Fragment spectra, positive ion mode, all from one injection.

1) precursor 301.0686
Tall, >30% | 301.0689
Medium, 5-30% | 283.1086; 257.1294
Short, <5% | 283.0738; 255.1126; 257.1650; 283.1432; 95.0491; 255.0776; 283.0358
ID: By mass alone: 95.0491 C6H7O+. No formula scored well. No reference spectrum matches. Observed at 189 s.

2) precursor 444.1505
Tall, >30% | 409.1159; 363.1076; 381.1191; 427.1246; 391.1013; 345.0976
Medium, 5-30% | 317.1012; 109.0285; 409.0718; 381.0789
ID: Ion C19H26NO11+, likely [M+NH4]+ of C19H22O11; structure open. Estimated probability 0.94. Observed at 127 s.
Peak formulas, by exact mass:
  m/z 427.1246 C19H23O11+
  m/z 391.1013 C19H19O9+
  m/z 381.1191 C18H21O9+
  m/z 363.1076 C18H19O8+
  m/z 345.0976 C18H17O7+
  m/z 317.1012 C17H17O6+
  m/z 109.0285 C6H5O2+

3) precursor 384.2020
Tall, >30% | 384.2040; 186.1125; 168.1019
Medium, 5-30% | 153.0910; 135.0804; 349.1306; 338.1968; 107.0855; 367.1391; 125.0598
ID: Ranked ion formulas (unconfirmed): C19H30NO7+, score 0.86. Assuming C19H30NO7+: assigned ions: 338.1968 C18H28NO5+, 186.1125 C9H16NO3+, 168.1019 C9H14NO2+, 153.0910 C9H13O2+, 135.0804 C9H11O+, 125.0598 C7H9O2+, 107.0855 C8H11+. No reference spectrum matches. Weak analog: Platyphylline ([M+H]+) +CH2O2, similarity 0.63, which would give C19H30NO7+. Observed at 224 s.

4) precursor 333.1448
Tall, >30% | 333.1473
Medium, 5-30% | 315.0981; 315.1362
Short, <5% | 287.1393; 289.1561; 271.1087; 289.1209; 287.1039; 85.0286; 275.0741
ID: Neutral losses: CH2O2 to 287.1393, C2H6O to 287.1039. By mass alone: 85.0286 C4H5O2+. No formula scored well. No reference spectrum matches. Observed at 131 s.

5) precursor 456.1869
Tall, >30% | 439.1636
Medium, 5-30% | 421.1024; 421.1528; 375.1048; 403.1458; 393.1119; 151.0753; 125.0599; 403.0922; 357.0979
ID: Ion formula probably C21H30NO10+. A better scan would help confirm this. Observed at 200 s.

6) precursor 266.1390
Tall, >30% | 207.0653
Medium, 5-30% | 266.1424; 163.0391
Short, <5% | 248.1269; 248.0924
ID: [M]+ of C14H20NO4; probably Caffeoylcholine, C[N+](C)(C)CCOC(=O)C=Cc1ccc(O)c(O)c1 or a near isomer. Estimated probability 0.81. Observed at 174 s.
Structure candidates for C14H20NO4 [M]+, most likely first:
  Caffeoylcholine, C[N+](C)(C)CCOC(=O)C=Cc1ccc(O)c(O)c1, p=0.50
  something else, p=0.50
Peak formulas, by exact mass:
  m/z 207.0653 C11H11O4+
  m/z 163.0391 C9H7O3+

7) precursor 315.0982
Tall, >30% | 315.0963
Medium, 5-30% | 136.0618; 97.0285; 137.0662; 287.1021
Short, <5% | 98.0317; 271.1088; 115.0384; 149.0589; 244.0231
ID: Neutral losses: CO to 287.1021, CO2 to 271.1088. By mass alone: 136.0618 C5H6N5+, 97.0285 C5H5O2+. Possible markers: 136.0618 (protonated adenine). No formula scored well. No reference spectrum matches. Observed at 55 s.

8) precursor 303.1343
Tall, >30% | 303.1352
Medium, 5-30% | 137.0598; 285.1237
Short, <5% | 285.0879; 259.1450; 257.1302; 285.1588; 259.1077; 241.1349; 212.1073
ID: Ion C16H19N2O4+, likely [M+H]+ of C16H18N2O4; structure open. Estimated probability 0.83. Observed at 203 s.
Peak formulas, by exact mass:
  m/z 303.1352 C16H19N2O4+ (precursor)
  m/z 285.1237 C16H17N2O3+
  m/z 259.1450 C15H19N2O2+
  m/z 259.1077 C14H15N2O3+
  m/z 212.1073 C14H14NO+
  m/z 137.0598 C8H9O2+

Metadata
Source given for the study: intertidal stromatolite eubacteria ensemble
MS platform: Q Exactive
Study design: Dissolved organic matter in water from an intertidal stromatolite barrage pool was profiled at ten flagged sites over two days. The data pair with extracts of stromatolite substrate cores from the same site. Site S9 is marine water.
Extract: methanol (100%)
Setting: stromatolite barrage pool
Material: pool water (dissolved organic matter)
Site: S4
Method: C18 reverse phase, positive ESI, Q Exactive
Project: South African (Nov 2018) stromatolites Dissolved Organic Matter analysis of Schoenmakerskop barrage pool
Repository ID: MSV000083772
